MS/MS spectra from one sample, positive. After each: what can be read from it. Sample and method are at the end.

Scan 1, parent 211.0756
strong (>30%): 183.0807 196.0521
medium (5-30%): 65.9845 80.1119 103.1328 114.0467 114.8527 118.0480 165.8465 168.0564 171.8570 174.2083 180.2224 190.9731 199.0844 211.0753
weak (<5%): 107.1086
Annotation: Candidate ion formulas, none certain: C14H11O2+, score 0.68. Precursor loses CO to 183.0807.

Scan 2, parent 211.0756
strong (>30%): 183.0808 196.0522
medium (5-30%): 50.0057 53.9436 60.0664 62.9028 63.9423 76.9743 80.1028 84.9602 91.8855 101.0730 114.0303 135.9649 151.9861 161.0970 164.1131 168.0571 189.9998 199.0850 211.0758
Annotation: Candidate ion formulas, none certain: C14H11O2+, score 0.17. Precursor loses CO to 183.0808.

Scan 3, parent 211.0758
strong (>30%): 183.0809 [C13H11O+ loss of CO] 196.0522
medium (5-30%): 78.8960 87.9065 134.1061 151.9406 155.1207 159.0003 164.9968 168.0574 169.8327 192.9485 195.7908 211.0756 [C14H11O2+ precursor]
weak (<5%): 203.1539
Annotation: Tentative composition C14H11O2+. Confidence 0.55.

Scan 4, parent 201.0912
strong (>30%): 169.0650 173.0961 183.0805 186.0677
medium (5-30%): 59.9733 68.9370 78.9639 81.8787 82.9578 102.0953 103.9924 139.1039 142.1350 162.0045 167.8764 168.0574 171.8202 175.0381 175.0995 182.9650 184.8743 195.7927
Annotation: Candidate ion formulas, none certain: C13H13O2+, score 0.85. Assuming C13H13O2+: assigned ions: 183.0805 C13H11O+, 173.0961 C12H13O+, 169.0650 C12H9O+. Precursor loses H2O to 183.0805, CO to 173.0961, CH4O to 169.0650.

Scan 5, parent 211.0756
strong (>30%): 183.0806 [C13H11O+ loss of CO] 196.0521
medium (5-30%): 74.9070 79.0488 123.9776 166.1667 176.8098 181.0644 [C13H9O+ loss of CH2O] 188.9970 208.7559 211.0757 [C14H11O2+ precursor]
Annotation: Tentative composition C14H11O2+. Confidence 0.63.

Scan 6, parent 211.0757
strong (>30%): 183.0808 [C13H11O+ loss of CO] 196.0521
medium (5-30%): 77.0009 78.0130 119.8694 124.0654 148.1281 168.0574 187.2193 211.0758 [C14H11O2+ precursor]
weak (<5%): 91.0869 98.0906 112.8979 112.9877 126.0326 178.8307
Annotation: Tentative composition C14H11O2+. Confidence 0.65.

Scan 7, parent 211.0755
strong (>30%): 183.0806 [C13H11O+ loss of CO] 196.0520
medium (5-30%): 51.9140 68.9884 71.9840 115.8675 130.1124 184.8421 191.8180 199.0820 211.0753 [C14H11O2+ precursor]
Annotation: Tentative composition C14H11O2+. Possibly formed in the source. Confidence 0.61.

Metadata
MS platform: LTQ Orbitrap
Run details: material: polyphenol standard compound; extract: 75% methanol with 0.1% formic acid; run type: standard
Project: MSn study of polyphenol standards
Tags: Reference compounds, Standards, Polyphenols, Flavonoids, MSn fragmentation, Spectral trees
